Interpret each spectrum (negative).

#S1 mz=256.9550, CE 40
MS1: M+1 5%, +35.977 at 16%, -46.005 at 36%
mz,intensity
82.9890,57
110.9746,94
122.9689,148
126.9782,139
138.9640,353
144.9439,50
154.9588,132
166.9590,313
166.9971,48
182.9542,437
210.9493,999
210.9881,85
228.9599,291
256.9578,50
Reads as inorganic or metal-containing ion. Estimated probability 0.80. Observed at 12.0 min.

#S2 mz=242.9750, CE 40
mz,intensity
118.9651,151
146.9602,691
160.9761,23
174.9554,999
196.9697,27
Reads as inorganic or metal-containing ion. Estimated probability 0.80. The spectrum may be mixed. Observed at 12.0 min.

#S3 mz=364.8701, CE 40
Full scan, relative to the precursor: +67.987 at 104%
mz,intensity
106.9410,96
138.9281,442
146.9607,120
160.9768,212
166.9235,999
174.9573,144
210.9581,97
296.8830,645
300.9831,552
Reads as inorganic or metal-containing ion. Estimated probability 0.80. Observed at 12.0 min.

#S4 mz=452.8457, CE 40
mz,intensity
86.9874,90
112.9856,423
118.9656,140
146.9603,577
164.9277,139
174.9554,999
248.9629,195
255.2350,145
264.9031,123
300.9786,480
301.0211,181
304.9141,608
Reads as inorganic or metal-containing ion. Estimated probability 0.65. The spectrum may be mixed. Observed at 12.0 min.

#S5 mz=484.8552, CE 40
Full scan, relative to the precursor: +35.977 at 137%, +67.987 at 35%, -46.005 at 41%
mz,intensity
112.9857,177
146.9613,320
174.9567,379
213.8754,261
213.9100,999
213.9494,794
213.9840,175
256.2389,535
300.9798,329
Reads as inorganic or metal-containing ion. Estimated probability 0.65. Observed at 12.0 min.

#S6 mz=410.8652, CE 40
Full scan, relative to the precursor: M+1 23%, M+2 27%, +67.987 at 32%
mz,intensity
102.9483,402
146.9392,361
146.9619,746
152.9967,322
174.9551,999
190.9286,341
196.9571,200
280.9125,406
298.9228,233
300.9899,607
Reads as inorganic or metal-containing ion. Estimated probability 0.65. Observed at 12.0 min.

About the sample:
Species: Triticum aestivum
Acquired on: Thermo Q Exactive HF-X Orbitrap
Study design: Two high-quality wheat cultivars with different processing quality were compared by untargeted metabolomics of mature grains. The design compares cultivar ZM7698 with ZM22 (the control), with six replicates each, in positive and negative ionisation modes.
Material: grain
Method: negative polarity, C18
Extract: 80% methanol
Strain: Zhoumai 22
Run details: chromatography: Reversed phase; Thermo Hypersil GOLD C18 (100 x 2.1mm, 1.9um)
Data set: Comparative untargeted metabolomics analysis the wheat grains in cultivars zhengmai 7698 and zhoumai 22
